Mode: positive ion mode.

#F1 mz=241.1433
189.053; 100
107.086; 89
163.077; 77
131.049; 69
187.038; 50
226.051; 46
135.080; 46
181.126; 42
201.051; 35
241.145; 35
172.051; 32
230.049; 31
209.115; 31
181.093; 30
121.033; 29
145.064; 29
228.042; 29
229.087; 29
Tentative composition C13H21O4+. A better scan would help confirm this. Much of the strong signal is not assigned to this ion. Elutes at 5.6 min.

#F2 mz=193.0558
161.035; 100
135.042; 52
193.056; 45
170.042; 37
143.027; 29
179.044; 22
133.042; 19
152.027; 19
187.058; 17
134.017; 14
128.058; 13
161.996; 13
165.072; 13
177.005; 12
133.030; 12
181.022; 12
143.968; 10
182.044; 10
Probably not a sample metabolite as such: calcium adduct ion, CaC6H17O2S+. Estimated probability 0.60. Elutes at 5.1 min.

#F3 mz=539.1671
281.078; 100 C15H14NaO4+
282.082; 20
299.090; 15 C17H15O5+
537.219; 6
280.133; 4
Composition C30H28NaO8+; not identified further. A better scan would help confirm this. Estimated probability 0.97. Elutes at 5.1 min.

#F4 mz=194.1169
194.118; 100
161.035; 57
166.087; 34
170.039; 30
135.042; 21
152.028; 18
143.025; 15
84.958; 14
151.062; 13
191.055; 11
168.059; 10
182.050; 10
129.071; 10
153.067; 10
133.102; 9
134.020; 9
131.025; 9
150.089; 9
Composition C11H16NO2+; not identified further. A better scan would help confirm this. Much of the strong signal is not assigned to this ion. Elutes at 5.5 min.

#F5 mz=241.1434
163.075; 100 C10H11O2+ loss of C3H10O2
181.123; 99
107.084; 95 C8H11+
135.080; 83 C9H11O+
209.117; 28 C12H17O3+ loss of CH4O
189.056; 24
117.070; 17 C9H9+
136.084; 17
191.109; 15
164.079; 15
131.048; 11 C9H7O+
241.143; 10 precursor
182.123; 9
195.099; 9
210.119; 8
167.105; 8 C10H15O2+ loss of C3H6O2
159.042; 6
196.108; 6
Tentative composition C13H21O4+. A better scan would help confirm this. Estimated probability 0.76. Elutes at 5.5 min.

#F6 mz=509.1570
281.079; 100 C17H13O4+
251.069; 44 C16H11O3+
282.080; 27
299.087; 16 C15H16NaO5+
269.079; 8 C16H13O4+
244.058; 7
467.204; 7
252.070; 5
273.063; 4
401.113; 4 C26H18NaO3+
C29H26NaO7+; most likely C29H26O7 as [M+Na]+. No structure assigned. A better scan would help confirm this. Estimated probability 0.82. Elutes at 5.4 min.

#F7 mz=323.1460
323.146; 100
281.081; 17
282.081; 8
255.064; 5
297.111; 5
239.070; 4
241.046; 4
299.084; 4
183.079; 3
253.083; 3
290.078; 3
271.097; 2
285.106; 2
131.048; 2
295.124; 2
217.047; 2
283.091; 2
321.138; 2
Tentative composition C15H24NaO6+. This ion alone may not settle the call. Elutes at 5.5 min.

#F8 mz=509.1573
281.079; 100 C17H13O4+
251.068; 44 C14H12NaO3+
299.089; 28 C17H15O5+
282.083; 15
269.076; 11 C14H14NaO4+
506.185; 6
252.070; 5
507.179; 5
C29H26NaO7+; most likely C29H26O7 as [M+Na]+. No structure assigned. A better scan would help confirm this. Estimated probability 0.80. Elutes at 5.4 min.

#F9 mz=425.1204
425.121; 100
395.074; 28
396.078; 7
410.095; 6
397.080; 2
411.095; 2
Composition C21H22NaO8+; not identified further. A better scan would help confirm this. Elutes at 5.2 min.

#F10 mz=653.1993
395.109; 100
323.146; 57
365.061; 30
324.151; 30
396.114; 20
386.118; 13
308.107; 13
397.090; 12
366.070; 9
380.088; 8 C20H18N3OS2+
367.073; 4
259.094; 4
355.184; 4
Tentative composition C34H33N6O4S2+. Estimated probability 0.64. Elutes at 5.7 min.

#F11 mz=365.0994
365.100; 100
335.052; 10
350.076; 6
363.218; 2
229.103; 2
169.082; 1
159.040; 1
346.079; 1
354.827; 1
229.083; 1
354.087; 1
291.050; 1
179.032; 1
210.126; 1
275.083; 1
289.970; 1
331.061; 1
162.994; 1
Tentative composition C19H18NaO6+. Elutes at 5.3 min.

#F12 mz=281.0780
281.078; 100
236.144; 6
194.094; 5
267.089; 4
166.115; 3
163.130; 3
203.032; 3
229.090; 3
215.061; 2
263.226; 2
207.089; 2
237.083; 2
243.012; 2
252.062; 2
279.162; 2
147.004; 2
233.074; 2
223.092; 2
Tentative composition C15H14NaO4+. A better scan would help confirm this. Elutes at 5.2 min.

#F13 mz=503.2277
259.097; 100 C16H11N4+
161.060; 66 C10H9O2+
383.185; 44
459.240; 33
441.226; 30 C27H29N4O2+ loss of CH2O3
503.232; 28 precursor
162.063; 22
391.191; 21 C26H23N4+
457.221; 20 C27H29N4O3+ loss of CH2O2
423.208; 20
244.062; 20
243.105; 19
427.176; 18
199.112; 18 C14H15O+
229.085; 18 C14H13O3+
309.148; 17 C20H21O3+
351.161; 17 C25H21NO+•
273.060; 17 C12H9N4O4+
Tentative composition C28H31N4O5+. Estimated probability 0.62. Elutes at 5.2 min.

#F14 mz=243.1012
243.101; 100 precursor
189.054; 50 C11H9O3+ loss of C4H6
131.048; 47 C9H7O+
201.054; 33 C12H9O3+ loss of C3H6
175.038; 22 C10H7O3+ loss of C5H8
159.041; 18
187.039; 15 C11H7O3+ loss of C4H8
190.057; 13
145.065; 12 C10H9O+ loss of C5H6O2
213.056; 11
185.060; 9
168.057; 8 C12H8O+•
128.067; 8
177.055; 8
229.087; 7
228.072; 7
144.056; 6 C10H8O+•
115.054; 6 C9H7+
Composition C15H15O3+; not identified further. A better scan would help confirm this. Estimated probability 0.97. Elutes at 5.4 min.
Possible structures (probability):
0.09 Auraptenol, C=C(C)C(O)Cc1c(OC)ccc2ccc(=O)oc12 as [M+H-H2O]+
0.05 Meranzin, COc1ccc2ccc(=O)oc2c1CC(O)C(C)(C)O as [M+H-2H2O]+
0.86 not listed

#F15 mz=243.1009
189.054; 100 C11H9O3+ loss of C4H6
243.100; 99 precursor
131.048; 33 C9H7O+
201.056; 23
175.040; 15
190.058; 13
173.060; 11 C11H9O2+ loss of C4H6O
187.035; 10
228.077; 9
191.065; 9
143.049; 8 C10H7O+
187.081; 8
219.072; 8
202.061; 8
210.069; 8
211.079; 8
212.081; 7
132.051; 7
Composition C15H15O3+; not identified further. A better scan would help confirm this. Estimated probability 0.97. Elutes at 5.4 min.

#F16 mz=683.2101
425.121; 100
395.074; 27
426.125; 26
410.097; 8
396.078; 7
Ranked ion formulas (unconfirmed): C37H32N4NaO8+, score 0.08. Elutes at 5.2 min.

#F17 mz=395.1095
395.110; 100 precursor
365.062; 29 C18H14NaO7+ loss of C2H6
380.087; 9
366.067; 4
293.107; 3
381.089; 2
229.086; 2
386.111; 2
94.065; 1
C20H20NaO7+; most likely C20H20O7 as [M+Na]+. No structure assigned. A better scan would help confirm this. Estimated probability 0.80. Elutes at 5.7 min.
Possible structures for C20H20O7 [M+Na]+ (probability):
0.09 Quercetin Pentamethyl Ether, COc1cc(OC)c2c(=O)c(OC)c(-c3ccc(OC)c(OC)c3)oc2c1
0.04 COc1cc(-c2cc(=O)c3c(OC)ccc(OC)c3o2)cc(OC)c1OC
0.03 Tangeritin, COc1ccc(-c2cc(=O)c3c(OC)c(OC)c(OC)c(OC)c3o2)cc1
0.84 not listed

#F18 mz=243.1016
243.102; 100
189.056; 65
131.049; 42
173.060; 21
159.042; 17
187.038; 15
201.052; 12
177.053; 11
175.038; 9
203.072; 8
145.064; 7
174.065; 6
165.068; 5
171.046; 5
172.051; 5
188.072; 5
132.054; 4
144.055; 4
Neutral losses: C4H8 to 187.038, C5H8 to 175.038. Elutes at 5.4 min.

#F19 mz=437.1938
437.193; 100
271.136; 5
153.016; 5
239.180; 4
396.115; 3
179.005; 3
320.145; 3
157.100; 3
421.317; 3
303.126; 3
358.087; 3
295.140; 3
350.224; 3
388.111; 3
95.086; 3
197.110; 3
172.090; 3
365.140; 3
Tentative composition C24H30NaO6+. A better scan would help confirm this. Elutes at 5.7 min.

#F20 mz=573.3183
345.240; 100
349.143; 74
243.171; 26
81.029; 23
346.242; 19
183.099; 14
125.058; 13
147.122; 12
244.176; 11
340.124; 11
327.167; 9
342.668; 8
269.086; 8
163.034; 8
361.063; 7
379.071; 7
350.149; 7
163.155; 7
By mass alone: 163.155 C6H19N4O+. Elutes at 5.1 min.

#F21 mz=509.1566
281.081; 100 C17H13O4+
251.069; 68 C16H11O3+
282.083; 24
299.087; 17 C15H16NaO5+
467.209; 10
269.077; 9 C14H14NaO4+
252.073; 8
253.070; 6 C12H13O6+
386.112; 5
401.111; 5
280.126; 5
C29H26NaO7+; most likely C29H26O7 as [M+Na]+. No structure assigned. A better scan would help confirm this. Estimated probability 0.84. Elutes at 5.3 min.

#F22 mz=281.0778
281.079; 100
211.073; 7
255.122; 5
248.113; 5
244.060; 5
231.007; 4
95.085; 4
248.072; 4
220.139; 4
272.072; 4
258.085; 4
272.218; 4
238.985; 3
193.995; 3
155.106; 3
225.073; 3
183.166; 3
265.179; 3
Tentative composition C15H14NaO4+. Elutes at 5.1 min.

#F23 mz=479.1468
251.068; 100 C14H12NaO3+
252.072; 14
269.080; 13 C16H13O4+
371.102; 7 C25H16NaO2+
Composition C28H24NaO6+; not identified further. A better scan would help confirm this. Estimated probability 0.97. Elutes at 5.5 min.

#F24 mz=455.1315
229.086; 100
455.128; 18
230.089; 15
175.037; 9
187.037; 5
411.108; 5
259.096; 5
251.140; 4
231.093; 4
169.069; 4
Composition C22H24NaO9+; not identified further. A better scan would help confirm this. Elutes at 5.5 min.

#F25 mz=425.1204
425.121; 100 precursor
395.073; 22 C19H16NaO8+ loss of C2H6
396.078; 7
410.098; 6
411.103; 2
[M+Na]+ of C21H22O8, probably Nobiletin, COc1ccc(-c2cc(=O)c3c(OC)c(OC)c(OC)c(OC)c3o2)cc1OC. Class: Flavonoids. Estimated probability 0.72. Elutes at 5.2 min.
Possible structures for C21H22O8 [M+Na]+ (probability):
0.72 Nobiletin, COc1ccc(-c2cc(=O)c3c(OC)c(OC)c(OC)c(OC)c3o2)cc1OC
0.28 not listed

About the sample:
Sample origin: Citrus sinensis
MS platform: maXis 4G
Study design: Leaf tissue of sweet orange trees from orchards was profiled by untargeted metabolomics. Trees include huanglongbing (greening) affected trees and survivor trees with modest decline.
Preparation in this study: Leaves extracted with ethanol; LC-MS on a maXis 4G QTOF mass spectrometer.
Material: leaf
Method: maXis 4G LC-MS
Extract: ethanol
Dataset: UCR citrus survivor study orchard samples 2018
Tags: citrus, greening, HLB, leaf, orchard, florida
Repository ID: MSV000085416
